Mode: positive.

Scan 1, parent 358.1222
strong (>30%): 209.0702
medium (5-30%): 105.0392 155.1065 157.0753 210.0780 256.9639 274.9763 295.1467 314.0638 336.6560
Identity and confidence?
Small ions: 157.0753 C10H9N2+. No formula scored well. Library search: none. Retention time: 3.3 min.

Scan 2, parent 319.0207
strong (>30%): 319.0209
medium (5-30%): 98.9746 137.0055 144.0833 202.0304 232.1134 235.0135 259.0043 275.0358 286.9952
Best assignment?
Losses from the precursor: CH4O to 286.9952. No formula scored well. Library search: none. Retention time: 3.4 min.

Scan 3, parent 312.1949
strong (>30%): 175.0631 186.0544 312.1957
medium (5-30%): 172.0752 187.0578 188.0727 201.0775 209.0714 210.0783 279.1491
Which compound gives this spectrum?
Best ion formula, uncertain: C20H26NO2+. Retention time: 7.5 min.
Structure candidates for C20H25NO2 [M+H]+, most likely first: CJ-13, CC(C)=CCCC(C)=CC(O)c1cc(=O)c2ccccc2n1C (0.16); CC(C)=CCCC(C)=CCc1c(O)c2ccccc2n(C)c1=O (0.16); other (0.68)
Assigned peaks: 172.0752: C11H10NO+; 175.0631: C10H9NO2+•; 186.0544: C11H8NO2+; 201.0775: C12H11NO2+•; 312.1957: precursor

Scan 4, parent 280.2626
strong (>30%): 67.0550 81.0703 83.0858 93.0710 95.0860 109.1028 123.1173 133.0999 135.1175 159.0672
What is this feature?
Tentatively the lipid FA 18:2 amide (C18H33NO, [M+H]+). Retention time: 7.9 min.

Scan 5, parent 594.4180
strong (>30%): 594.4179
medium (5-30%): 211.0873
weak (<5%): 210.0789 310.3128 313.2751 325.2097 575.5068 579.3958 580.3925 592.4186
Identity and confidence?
No formula scored well. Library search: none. Retention time: 8.7 min.

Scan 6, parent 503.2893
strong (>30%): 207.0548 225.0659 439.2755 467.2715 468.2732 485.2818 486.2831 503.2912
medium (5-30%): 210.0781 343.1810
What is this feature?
Losses from the precursor: H2O to 485.2818, 2 H2O to 467.2715, CH2O2 + H2O to 439.2755. No formula scored well. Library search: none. Retention time: 8.7 min.

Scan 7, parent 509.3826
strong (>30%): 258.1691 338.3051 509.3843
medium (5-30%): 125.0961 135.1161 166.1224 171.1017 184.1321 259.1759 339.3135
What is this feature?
Small ions: 135.1161 C10H15+. No formula scored well. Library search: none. Retention time: 9.3 min.

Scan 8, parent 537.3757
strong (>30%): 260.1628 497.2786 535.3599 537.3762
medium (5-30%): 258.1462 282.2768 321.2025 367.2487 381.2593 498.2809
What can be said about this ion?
No formula scored well. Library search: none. Retention time: 9.6 min.

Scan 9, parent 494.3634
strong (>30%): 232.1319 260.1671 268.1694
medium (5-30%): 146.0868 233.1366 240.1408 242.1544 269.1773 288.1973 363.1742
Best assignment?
Tentative formulas, best first: C29H52NO3S+, score 0.11. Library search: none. Retention time: 10.2 min.

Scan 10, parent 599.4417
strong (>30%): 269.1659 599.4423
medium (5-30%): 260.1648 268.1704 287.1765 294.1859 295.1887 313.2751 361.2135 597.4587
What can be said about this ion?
Tentative formulas, best first: C36H59N2O5+, score 0.16. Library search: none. Retention time: 10.4 min.

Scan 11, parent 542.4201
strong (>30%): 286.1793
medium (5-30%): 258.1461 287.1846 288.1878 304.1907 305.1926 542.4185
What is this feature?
Best ion formula, uncertain: C34H56NO4+. Retention time: 10.8 min.
Assigned peaks: 286.1793: C18H24NO2+; 304.1907: C18H26NO3+; 542.4185: precursor

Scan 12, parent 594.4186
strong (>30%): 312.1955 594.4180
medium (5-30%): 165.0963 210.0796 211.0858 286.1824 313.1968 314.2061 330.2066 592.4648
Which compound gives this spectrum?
No formula scored well. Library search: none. Retention time: 11.0 min.

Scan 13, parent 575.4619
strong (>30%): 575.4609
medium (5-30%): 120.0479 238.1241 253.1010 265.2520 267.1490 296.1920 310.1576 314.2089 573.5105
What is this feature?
No formula scored well. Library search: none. Retention time: 11.5 min.

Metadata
Source: Pseudomonas aeruginosa
MS platform: impact
Preparation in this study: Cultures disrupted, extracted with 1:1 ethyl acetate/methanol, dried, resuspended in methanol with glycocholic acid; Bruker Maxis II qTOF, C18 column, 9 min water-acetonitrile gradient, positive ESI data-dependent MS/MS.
Sample: setting: static 24-well plate, 37 C; medium: Romling artificial sputum medium; time: 72 h; porcine gastric mucin % w/v: 0.5; strain: PAO1
Study: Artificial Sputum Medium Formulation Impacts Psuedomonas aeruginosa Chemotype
